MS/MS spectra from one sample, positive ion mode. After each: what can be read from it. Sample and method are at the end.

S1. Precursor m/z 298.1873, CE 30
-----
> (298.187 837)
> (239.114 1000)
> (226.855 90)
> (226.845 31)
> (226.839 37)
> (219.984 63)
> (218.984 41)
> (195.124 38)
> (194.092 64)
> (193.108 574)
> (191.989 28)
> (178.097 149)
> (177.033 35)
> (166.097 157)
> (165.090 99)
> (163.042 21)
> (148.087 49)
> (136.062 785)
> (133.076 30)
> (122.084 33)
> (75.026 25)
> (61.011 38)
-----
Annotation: Ion formula probably C13H24N5O3+. Likely class: Carboxylic acids and derivatives. Estimated probability 0.76.
Possible structures for C13H24N5O3 [M]+ (probability): 0.26 Diphthamide, C[N+](C)(C)C(CCc1nc(CC(N)C(=O)O)c[nH]1)C(N)=O; 0.74 none of these
Peaks: m/z 136.062 C5H6N5+ (C8H18O3 lost); m/z 148.087 C8H10N3+ (C5H14N2O3 lost); m/z 166.097 C8H12N3O+ (C5H12N2O2 lost); m/z 178.097 C9H12N3O+ (C4H12N2O2 lost); m/z 193.108 C9H13N4O+ (C4H11NO2 lost); m/z 194.092 C9H12N3O2+ (C4H12N2O lost); m/z 239.114 C10H15N4O3+ (C3H9N lost); m/z 298.187 precursor

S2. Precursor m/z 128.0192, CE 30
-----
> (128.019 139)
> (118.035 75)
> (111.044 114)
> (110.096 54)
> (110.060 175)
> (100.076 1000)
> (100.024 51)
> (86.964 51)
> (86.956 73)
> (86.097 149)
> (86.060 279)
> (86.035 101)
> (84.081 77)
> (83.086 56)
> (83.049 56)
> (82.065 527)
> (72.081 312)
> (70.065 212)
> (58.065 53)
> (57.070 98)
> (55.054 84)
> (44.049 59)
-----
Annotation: No confident match or formula.

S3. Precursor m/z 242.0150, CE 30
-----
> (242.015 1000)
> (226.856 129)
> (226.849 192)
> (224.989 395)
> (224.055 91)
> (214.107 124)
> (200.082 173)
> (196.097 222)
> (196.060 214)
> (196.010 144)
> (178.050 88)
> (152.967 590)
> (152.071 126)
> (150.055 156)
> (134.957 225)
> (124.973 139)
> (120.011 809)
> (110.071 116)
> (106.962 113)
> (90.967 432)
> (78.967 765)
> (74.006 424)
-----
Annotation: Likely 3-Mercaptolactate-cysteine disulfide, NC(CSSCC(O)C(=O)O)C(=O)O (C6H11NO5S2, [M+H]+). Likely class: Carboxylic acids and derivatives. Estimated probability 0.72.
Possible structures for C6H11NO5S2 [M+H]+ (probability): 0.72 3-Mercaptolactate-cysteine disulfide, NC(CSSCC(O)C(=O)O)C(=O)O; 0.28 none of these
Peaks: m/z 74.006 C2H4NS+ (C4H8O5S lost); m/z 78.967 CH3S2+ (C5H9NO5 lost); m/z 90.967 C2H3S2+ (C4H9NO5 lost); m/z 106.962 C2H3OS2+ (C4H9NO4 lost); m/z 120.011 C3H6NO2S+ (C3H6O3S lost); m/z 124.973 C2H5O2S2+ (C4H7NO3 lost); m/z 134.957 C3H3O2S2+ (C3H9NO3 lost); m/z 152.967 C3H5O3S2+ (C3H7NO2 lost); m/z 196.010 C5H10NO3S2+ (CH2O2 lost); m/z 224.989 C6H9O5S2+ (NH3 lost); m/z 242.015 precursor

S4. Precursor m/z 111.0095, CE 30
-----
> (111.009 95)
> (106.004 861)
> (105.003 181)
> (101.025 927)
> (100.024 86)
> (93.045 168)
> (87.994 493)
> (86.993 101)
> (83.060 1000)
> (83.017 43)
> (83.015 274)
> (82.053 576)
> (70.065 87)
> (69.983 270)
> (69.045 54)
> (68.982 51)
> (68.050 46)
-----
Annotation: Losses from the precursor: CO to 83.015.

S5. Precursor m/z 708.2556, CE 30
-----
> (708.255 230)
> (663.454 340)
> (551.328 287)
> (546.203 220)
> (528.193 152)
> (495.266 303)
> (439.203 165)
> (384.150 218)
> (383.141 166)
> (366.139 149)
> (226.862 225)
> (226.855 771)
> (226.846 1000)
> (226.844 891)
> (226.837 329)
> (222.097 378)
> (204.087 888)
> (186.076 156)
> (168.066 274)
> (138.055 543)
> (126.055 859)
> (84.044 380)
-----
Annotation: The ion is C26H46NO21+. Estimated probability 0.99.
Peaks: m/z 84.044 C4H6NO+; m/z 126.055 C6H8NO2+; m/z 138.055 C7H8NO2+; m/z 168.066 C8H10NO3+; m/z 186.076 C8H12NO4+; m/z 204.087 C8H14NO5+; m/z 222.097 C8H16NO6+; m/z 366.139 C14H24NO10+; m/z 384.150 C14H26NO11+; m/z 528.193 C20H34NO15+ (C6H12O6 lost); m/z 546.203 C20H36NO16+ (C6H10O5 lost); m/z 708.255 precursor

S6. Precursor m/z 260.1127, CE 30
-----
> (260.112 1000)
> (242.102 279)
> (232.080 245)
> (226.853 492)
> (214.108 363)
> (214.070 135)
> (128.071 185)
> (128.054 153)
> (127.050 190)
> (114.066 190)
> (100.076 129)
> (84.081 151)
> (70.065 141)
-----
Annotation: Likely formula C11H17NO6 ([M+H]+, ion C11H18NO6+).

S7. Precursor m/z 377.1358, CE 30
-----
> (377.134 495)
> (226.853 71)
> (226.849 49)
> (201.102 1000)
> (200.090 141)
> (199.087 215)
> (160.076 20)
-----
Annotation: No annotation.

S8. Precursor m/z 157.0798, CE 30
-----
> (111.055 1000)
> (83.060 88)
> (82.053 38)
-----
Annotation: Ion formula probably C6H10N3O2+. What was isolated is the M+1 isotope of that ion. Estimated probability 0.55.

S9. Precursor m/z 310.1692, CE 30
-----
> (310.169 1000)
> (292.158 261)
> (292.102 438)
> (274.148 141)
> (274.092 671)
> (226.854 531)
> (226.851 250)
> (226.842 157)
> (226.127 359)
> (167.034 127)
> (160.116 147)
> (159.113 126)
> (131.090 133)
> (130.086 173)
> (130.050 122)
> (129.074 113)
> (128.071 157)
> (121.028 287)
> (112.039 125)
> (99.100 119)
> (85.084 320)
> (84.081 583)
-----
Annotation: Ion formula probably C12H25N2O7+. What was isolated is the M+1 isotope of that ion.

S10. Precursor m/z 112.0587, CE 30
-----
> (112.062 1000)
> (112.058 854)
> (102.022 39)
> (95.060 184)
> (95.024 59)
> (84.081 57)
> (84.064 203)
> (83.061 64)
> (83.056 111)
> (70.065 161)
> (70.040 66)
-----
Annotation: Ion formula probably C5H7N2O+. What was isolated is the M+1 isotope of that ion.

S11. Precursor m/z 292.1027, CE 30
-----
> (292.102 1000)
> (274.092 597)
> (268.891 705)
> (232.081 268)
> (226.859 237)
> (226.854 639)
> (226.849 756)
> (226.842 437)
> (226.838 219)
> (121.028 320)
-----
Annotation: The ion is C11H18NO8+. Another ion of the same compound would help confirm this. Some main peaks are unassigned, so the spectrum may be mixed.

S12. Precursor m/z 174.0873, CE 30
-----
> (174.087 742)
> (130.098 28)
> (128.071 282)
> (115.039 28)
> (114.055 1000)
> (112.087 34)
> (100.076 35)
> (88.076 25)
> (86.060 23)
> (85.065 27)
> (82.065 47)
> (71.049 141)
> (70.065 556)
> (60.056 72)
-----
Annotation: [M+H]+ of C6H11N3O3; best candidate, uncertain: 2-oxoarginine, N=C(N)NCCCC(=O)C(=O)O. Likely class: Carboxylic acids and derivatives. Estimated probability 0.69.
Possible structures for C6H11N3O3 [M+H]+ (probability): 0.69 2-oxoarginine, N=C(N)NCCCC(=O)C(=O)O; 0.31 none of these
Peaks: m/z 70.065 C4H8N+ (C2H4N2O3 lost); m/z 71.049 C4H7O+ (C2H5N3O2 lost); m/z 82.065 C5H8N+ (CH4N2O3 lost); m/z 114.055 C5H8NO2+ (CH4N2O lost); m/z 174.087 precursor

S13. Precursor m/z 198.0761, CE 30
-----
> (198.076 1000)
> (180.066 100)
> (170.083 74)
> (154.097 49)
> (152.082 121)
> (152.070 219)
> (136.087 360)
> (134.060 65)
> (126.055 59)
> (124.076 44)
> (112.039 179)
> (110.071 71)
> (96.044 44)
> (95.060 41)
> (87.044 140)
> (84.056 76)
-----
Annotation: Ion formula probably C9H12NO4+. This spectrum alone may not be enough to confirm it. Estimated probability 0.81.
Peaks: m/z 87.044 C4H7O2+ (C5H5NO2 lost); m/z 96.044 C5H6NO+ (C4H6O3 lost); m/z 112.039 C5H6NO2+ (C4H6O2 lost); m/z 124.076 C7H10NO+ (C2H2O3 lost); m/z 126.055 C6H8NO2+ (C3H4O2 lost); m/z 134.060 C8H8NO+ (CH2O2 + H2O lost); m/z 152.070 C8H10NO2+ (CH2O2 lost); m/z 180.066 C9H10NO3+ (H2O lost); m/z 198.076 precursor

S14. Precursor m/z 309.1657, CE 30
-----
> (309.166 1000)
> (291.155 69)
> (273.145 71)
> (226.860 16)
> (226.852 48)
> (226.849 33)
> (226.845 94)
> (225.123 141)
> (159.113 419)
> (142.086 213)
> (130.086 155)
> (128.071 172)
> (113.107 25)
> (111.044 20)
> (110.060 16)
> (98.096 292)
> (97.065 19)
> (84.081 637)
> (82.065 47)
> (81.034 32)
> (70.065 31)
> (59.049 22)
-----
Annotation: [M+H]+ of C12H24N2O7; best candidate, uncertain: fructosyl-lysine, NC(CCCCNCC(=O)C(O)C(O)C(O)CO)C(=O)O. Estimated probability 0.69.
Possible structures for C12H24N2O7 [M+H]+ (probability): 0.69 fructosyl-lysine, NC(CCCCNCC(=O)C(O)C(O)C(O)CO)C(=O)O; 0.04 NC(CCCCNCC1(O)OCC(O)C(O)C1O)C(=O)O; 0.04 e-Fructoselysine, NC(CCCCNCC1(O)OC(CO)C(O)C1O)C(=O)O; 0.03 NCCCCC(NCC1(O)OC(CO)C(O)C1O)C(=O)O; 0.20 none of these
Peaks: m/z 70.065 C4H8N+; m/z 81.034 C5H5O+; m/z 82.065 C5H8N+; m/z 84.081 C5H10N+; m/z 98.096 C6H12N+; m/z 128.071 C6H10NO2+ (C6H15NO5 lost); m/z 130.086 C6H12NO2+ (C6H13NO5 lost); m/z 142.086 C7H12NO2+ (C5H13NO5 lost); m/z 159.113 C7H15N2O2+ (C5H10O5 lost); m/z 225.123 C11H17N2O3+ (CH8O4 lost); m/z 273.145 C12H21N2O5+ (2 H2O lost); m/z 291.155 C12H23N2O6+ (H2O lost); m/z 309.166 precursor

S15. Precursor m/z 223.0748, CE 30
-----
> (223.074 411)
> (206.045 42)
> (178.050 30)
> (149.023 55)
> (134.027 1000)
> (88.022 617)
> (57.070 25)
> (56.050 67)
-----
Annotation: Likely Cystathionine, NC(CCSCC(N)C(=O)O)C(=O)O (C7H14N2O4S, [M+H]+). Likely class: Carboxylic acids and derivatives. Estimated probability 0.89.
Possible structures for C7H14N2O4S [M+H]+ (probability): 0.89 Cystathionine, NC(CCSCC(N)C(=O)O)C(=O)O; 0.11 none of these
Peaks: m/z 56.050 C3H6N+ (C4H9NO4S lost); m/z 88.022 C3H6NS+ (C4H9NO4 lost); m/z 134.027 C4H8NO2S+ (C3H7NO2 lost); m/z 223.074 precursor

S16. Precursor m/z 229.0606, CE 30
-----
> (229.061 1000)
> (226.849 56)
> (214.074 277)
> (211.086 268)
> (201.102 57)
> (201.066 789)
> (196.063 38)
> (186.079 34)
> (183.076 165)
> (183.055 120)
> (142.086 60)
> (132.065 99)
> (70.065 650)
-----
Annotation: Likely formula C12H8N2O3 ([M+H]+, ion C12H9N2O3+).

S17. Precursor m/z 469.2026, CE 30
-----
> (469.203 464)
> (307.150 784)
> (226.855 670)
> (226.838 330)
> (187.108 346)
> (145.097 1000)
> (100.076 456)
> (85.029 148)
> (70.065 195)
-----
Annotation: Likely formula C18H32N2O12 ([M+H]+, ion C18H33N2O12+). Estimated probability 0.72.
Possible structures (probability): 0.30 O=C(CN1CCOCC1)NC1OC(CO)C(OC2OC(CO)C(O)C(O)C2O)C(O)C1O as [M+H]+; 0.05 Glucosylgalactosyl hydroxylysine, NCC(CCC(N)C(=O)O)OC1OC(CO)C(O)C(O)C1OC1OC(CO)C(O)C(O)C1O as [M+H-H2O]+; 0.65 none of these
Peaks: m/z 70.065 C4H8N+; m/z 85.029 C4H5O2+; m/z 100.076 C5H10NO+; m/z 145.097 C6H13N2O2+; m/z 187.108 C8H15N2O3+; m/z 307.150 C12H23N2O7+ (C6H10O5 lost); m/z 469.203 precursor

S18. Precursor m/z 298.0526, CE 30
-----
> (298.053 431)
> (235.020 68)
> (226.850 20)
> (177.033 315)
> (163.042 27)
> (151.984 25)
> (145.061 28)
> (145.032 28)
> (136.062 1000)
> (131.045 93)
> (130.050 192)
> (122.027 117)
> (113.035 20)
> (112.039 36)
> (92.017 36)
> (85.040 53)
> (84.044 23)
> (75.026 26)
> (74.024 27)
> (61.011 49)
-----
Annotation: Ion formula probably C8H16N3O5S2+.

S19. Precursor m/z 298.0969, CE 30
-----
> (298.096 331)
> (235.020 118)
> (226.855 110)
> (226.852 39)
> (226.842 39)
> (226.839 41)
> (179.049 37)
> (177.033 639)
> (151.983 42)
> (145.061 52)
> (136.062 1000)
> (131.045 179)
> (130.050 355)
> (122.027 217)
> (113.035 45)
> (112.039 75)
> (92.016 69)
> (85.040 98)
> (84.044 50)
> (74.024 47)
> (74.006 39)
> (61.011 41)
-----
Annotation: Likely formula C11H15N5O3S ([M+H]+, ion C11H16N5O3S+). Estimated probability 0.86.
Peaks: m/z 61.011 C2H5S+; m/z 74.024 C2H4NO2+; m/z 84.044 C4H6NO+; m/z 85.040 C3H5N2O+; m/z 92.016 C2H6NOS+; m/z 112.039 C5H6NO2+ (C6H10N4OS lost); m/z 113.035 C4H5N2O2+ (C7H11N3OS lost); m/z 122.027 C3H8NO2S+ (C8H8N4O lost); m/z 130.050 C5H8NO3+ (C6H8N4S lost); m/z 131.045 C4H7N2O3+ (C7H9N3S lost); m/z 136.062 C5H6N5+ (C6H10O3S lost); m/z 145.061 C5H9N2O3+ (C6H7N3S lost); m/z 177.033 C5H9N2O3S+ (C6H7N3 lost); m/z 298.096 precursor

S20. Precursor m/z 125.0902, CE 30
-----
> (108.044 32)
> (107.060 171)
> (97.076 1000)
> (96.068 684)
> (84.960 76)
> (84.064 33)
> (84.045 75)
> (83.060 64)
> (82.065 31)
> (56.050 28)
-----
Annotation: Unassigned.

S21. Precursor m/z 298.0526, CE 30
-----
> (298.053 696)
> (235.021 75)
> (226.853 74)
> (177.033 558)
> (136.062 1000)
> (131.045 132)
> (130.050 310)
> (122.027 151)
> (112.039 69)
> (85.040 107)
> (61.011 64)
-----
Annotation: Ion formula probably C8H16N3O5S2+. Likely class: Carboxylic acids and derivatives. Estimated probability 0.87.
Peaks: m/z 61.011 C2H5S+; m/z 85.040 C3H5N2O+; m/z 112.039 C5H6NO2+ (C3H10N2O3S2 lost); m/z 122.027 C3H8NO2S+ (C5H8N2O3S lost); m/z 130.050 C5H8NO3+ (C3H8N2O2S2 lost); m/z 131.045 C4H7N2O3+ (C4H9NO2S2 lost); m/z 177.033 C5H9N2O3S+ (C3H7NO2S lost); m/z 235.021 C7H11N2O3S2+ (CH5NO2 lost); m/z 298.053 precursor

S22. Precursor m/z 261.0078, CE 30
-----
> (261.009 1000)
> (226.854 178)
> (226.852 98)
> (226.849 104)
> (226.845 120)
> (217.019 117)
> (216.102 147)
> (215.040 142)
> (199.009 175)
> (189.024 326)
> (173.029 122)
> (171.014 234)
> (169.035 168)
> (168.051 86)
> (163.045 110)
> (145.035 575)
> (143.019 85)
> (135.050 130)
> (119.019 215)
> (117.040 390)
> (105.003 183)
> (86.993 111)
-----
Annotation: Losses from the precursor: CO2 to 217.019.
